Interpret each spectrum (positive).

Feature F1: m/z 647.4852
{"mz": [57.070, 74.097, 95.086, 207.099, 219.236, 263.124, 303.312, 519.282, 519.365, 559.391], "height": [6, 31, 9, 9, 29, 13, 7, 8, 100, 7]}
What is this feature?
By mass alone: 95.086 C7H11+, 74.097 C4H12N+, 57.070 C4H9+. RT = 6.9 min

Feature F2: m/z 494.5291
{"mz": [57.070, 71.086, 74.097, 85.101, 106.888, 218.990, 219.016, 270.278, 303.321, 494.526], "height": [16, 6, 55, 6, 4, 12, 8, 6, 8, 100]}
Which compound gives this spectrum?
Candidate ion formulas, none certain: C33H68NO+, score 0.79. The first would be C33H67NO as [M+H]+. Assuming C33H68NO+: fragments: 85.101 C6H13+, 74.097 C4H12N+, 71.086 C5H11+, 57.070 C4H9+. RT = 7.6 min

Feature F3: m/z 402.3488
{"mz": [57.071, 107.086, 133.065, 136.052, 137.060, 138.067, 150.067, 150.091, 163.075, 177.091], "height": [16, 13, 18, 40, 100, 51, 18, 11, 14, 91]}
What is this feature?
By mass alone: 150.091 C9H12NO+, 107.086 C8H11+. RT = 6.9 min

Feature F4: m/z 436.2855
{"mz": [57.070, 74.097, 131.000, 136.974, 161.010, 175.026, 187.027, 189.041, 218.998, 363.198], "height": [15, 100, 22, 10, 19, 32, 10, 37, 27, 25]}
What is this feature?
By mass alone: 74.097 C4H12N+, 57.070 C4H9+. RT = 8.1 min

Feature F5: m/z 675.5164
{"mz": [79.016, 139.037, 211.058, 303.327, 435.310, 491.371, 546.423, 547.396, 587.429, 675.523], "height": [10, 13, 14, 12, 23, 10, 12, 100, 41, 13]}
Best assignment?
Candidate ion formulas, none certain: C39H72NaO7+, score 0.22. RT = 7.2 min

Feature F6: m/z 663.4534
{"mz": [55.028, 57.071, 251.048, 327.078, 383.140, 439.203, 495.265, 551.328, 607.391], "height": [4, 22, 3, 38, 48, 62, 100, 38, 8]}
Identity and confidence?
[M+H]+ of C42H63O4P; probably Tris(2,4-di-tert-butylphenyl)phosphate, CC(C)(C)c1ccc(OP(=O)(Oc2ccc(C(C)(C)C)cc2C(C)(C)C)Oc2ccc(C(C)(C)C)cc2C(C)(C)C)c(C(C)(C)C)c1 or a near isomer. RT = 8.1 min.
Peak assignments: m/z 607.391 C38H56O4P+ (C4H8 lost) | m/z 551.328 C34H48O4P+ | m/z 495.265 C30H40O4P+ | m/z 439.203 C26H32O4P+ | m/z 327.078 C18H16O4P+ | m/z 57.071 C4H9+
Candidates for C42H63O4P [M+H]+, with the chance of each: 0.31 Tris(2,4-di-tert-butylphenyl)phosphate, CC(C)(C)c1ccc(OP(=O)(Oc2ccc(C(C)(C)C)cc2C(C)(C)C)Oc2ccc(C(C)(C)C)cc2C(C)(C)C)c(C(C)(C)C)c1 | 0.05 tris(3,5-ditert-butylphenyl) phosphate, CC(C)(C)c1cc(OP(=O)(Oc2cc(C(C)(C)C)cc(C(C)(C)C)c2)Oc2cc(C(C)(C)C)cc(C(C)(C)C)c2)cc(C(C)(C)C)c1 | 0.05 tris[2-(2,4,4-trimethylpentan-2-yl)phenyl] phosphate, CC(C)(C)CC(C)(C)c1ccccc1OP(=O)(Oc1ccccc1C(C)(C)CC(C)(C)C)Oc1ccccc1C(C)(C)CC(C)(C)C | 0.59 something else

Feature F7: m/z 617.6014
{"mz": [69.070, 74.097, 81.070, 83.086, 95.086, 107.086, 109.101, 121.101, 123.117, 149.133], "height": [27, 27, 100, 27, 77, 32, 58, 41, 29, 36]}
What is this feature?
By mass alone: 149.133 C11H17+, 123.117 C9H15+, 121.101 C9H13+, 109.101 C8H13+, 107.086 C8H11+, 95.086 C7H11+, 83.086 C6H11+, 81.070 C6H9+, 74.097 C4H12N+, 69.070 C5H9+. RT = 7.9 min

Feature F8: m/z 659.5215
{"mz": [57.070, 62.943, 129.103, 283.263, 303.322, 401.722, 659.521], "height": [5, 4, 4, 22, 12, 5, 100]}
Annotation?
By mass alone: 129.103 C6H13N2O+, 57.070 C4H9+. RT = 7.2 min

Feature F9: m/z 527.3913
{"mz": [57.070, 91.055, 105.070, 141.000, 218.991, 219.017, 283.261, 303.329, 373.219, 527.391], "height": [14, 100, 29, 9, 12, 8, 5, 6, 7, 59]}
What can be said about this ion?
By mass alone: 105.070 C8H9+, 91.055 C7H7+, 57.070 C4H9+. RT = 7.7 min

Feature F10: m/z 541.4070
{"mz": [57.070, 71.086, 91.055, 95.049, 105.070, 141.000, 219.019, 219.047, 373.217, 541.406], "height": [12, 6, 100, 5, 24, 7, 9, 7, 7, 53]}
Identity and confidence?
By mass alone: 105.070 C8H9+, 95.049 C6H7O+, 91.055 C7H7+, 71.086 C5H11+. RT = 7.9 min

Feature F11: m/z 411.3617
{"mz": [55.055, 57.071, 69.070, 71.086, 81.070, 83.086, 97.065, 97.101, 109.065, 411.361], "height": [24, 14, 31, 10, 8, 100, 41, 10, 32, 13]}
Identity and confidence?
[M+H]+ of C29H46O; best candidate, uncertain: Stigmasta-4,22-dien-3-one, CCC(C=CC(C)C1CCC2C3CCC4=CC(=O)CCC4(C)C3CCC12C)C(C)C. Class: Steroids and steroid derivatives. RT = 7.3 min.
Peak assignments: m/z 411.361 C29H47O+ (precursor) | m/z 109.065 C7H9O+ | m/z 97.101 C7H13+ | m/z 97.065 C6H9O+ | m/z 83.086 C6H11+ | m/z 81.070 C6H9+ | m/z 71.086 C5H11+ | m/z 69.070 C5H9+ | m/z 57.071 C4H9+ | m/z 55.055 C4H7+
Candidates for C29H46O [M+H]+, with the chance of each: 0.59 Stigmasta-4,22-dien-3-one, CCC(C=CC(C)C1CCC2C3CCC4=CC(=O)CCC4(C)C3CCC12C)C(C)C | 0.41 something else

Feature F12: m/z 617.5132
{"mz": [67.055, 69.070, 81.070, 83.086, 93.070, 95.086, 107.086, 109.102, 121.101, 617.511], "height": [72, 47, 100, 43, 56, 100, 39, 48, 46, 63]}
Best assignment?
By mass alone: 121.101 C9H13+, 109.102 C8H13+, 107.086 C8H11+, 95.086 C7H11+, 93.070 C7H9+, 83.086 C6H11+, 81.070 C6H9+. RT = 6.8 min

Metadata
Species: Streptomyces sp.
Acquired on: Q Exactive HF
Run details: method: high mass range acquisition
Project: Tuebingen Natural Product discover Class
Tags: Natural compounds, Streptomyces
MassIVE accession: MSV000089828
